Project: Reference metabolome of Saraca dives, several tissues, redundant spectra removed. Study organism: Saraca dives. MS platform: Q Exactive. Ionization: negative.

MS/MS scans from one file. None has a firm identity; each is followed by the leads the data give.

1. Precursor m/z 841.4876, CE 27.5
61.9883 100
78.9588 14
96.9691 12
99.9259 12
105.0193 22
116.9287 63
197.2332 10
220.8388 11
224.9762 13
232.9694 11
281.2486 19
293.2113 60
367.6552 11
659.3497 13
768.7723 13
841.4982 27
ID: Tentative composition C44H74O13P-. Much of the strong signal is not assigned to this ion.

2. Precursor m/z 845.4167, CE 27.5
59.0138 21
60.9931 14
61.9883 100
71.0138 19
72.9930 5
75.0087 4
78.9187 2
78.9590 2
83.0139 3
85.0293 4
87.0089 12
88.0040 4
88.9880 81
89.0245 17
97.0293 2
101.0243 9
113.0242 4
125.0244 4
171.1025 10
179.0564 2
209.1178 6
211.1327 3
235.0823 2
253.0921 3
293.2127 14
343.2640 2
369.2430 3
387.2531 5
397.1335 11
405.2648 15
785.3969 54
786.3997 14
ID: Losses from the precursor: C2H4O2 to 785.3969. By mass alone: 171.1025 C9H15O3-, 101.0243 C4H5O3-, 89.0245 C3H5O3-, 87.0089 C3H3O3-, 72.9930 C2HO3-, 71.0138 C3H3O2-, 59.0138 C2H3O2-. No formula scored well. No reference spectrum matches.

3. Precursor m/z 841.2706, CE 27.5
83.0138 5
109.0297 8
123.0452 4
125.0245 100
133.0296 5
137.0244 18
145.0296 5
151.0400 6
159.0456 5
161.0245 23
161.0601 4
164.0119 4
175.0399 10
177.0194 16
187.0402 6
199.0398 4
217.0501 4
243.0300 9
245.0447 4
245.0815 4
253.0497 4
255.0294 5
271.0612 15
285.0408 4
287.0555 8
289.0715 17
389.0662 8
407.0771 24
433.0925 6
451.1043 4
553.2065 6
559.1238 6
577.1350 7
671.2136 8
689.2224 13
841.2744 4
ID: By mass alone: 125.0245 C6H5O3-, 109.0297 C6H5O2-. No formula scored well. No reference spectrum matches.

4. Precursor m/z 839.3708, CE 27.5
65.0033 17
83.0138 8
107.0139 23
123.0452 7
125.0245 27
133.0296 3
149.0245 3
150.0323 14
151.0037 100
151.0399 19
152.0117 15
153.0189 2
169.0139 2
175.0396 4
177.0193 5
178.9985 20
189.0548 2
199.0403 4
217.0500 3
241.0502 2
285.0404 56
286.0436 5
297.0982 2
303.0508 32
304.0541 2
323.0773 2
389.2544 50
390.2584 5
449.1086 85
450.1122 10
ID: By mass alone: 151.0399 C8H7O3-, 125.0245 C6H5O3-, 123.0452 C7H7O2-, 83.0138 C4H3O2-. No formula scored well. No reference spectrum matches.

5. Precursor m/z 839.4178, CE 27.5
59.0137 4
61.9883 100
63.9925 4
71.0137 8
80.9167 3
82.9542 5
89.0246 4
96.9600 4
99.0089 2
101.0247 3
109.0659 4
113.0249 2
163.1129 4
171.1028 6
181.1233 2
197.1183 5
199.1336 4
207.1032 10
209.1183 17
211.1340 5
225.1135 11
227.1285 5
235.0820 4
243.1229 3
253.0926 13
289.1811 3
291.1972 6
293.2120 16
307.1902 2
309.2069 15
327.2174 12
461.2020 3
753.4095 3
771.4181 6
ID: By mass alone: 171.1028 C9H15O3-, 71.0137 C3H3O2-. No formula scored well. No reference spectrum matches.

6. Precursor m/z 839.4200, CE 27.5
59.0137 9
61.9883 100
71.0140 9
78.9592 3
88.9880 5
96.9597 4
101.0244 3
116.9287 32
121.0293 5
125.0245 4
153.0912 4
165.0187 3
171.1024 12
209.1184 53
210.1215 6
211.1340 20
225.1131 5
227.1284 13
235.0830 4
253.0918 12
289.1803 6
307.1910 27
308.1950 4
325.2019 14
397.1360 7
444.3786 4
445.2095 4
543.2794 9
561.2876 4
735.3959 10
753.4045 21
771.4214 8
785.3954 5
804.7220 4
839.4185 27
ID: By mass alone: 71.0140 C3H3O2-, 59.0137 C2H3O2-. No formula scored well. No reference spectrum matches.

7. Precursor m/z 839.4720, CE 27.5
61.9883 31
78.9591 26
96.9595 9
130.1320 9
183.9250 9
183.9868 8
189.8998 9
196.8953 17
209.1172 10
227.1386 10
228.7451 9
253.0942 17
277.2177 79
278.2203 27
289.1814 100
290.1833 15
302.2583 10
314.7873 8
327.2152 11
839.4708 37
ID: Tentative composition C44H72O13P-. Confidence 0.79.
Annotated peaks: 839.4708 C44H72O13P- (precursor); 289.1814 C18H25O3-; 277.2177 C18H29O2-; 253.0942 C9H17O8-; 78.9591 O3P-

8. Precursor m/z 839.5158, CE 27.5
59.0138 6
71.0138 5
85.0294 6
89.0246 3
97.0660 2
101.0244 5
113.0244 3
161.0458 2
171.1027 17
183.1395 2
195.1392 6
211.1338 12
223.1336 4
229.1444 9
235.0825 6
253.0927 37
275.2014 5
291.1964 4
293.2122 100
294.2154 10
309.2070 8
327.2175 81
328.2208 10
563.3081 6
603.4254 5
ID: By mass alone: 171.1027 C9H15O3-, 85.0294 C4H5O2-, 59.0138 C2H3O2-. No formula scored well. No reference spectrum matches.
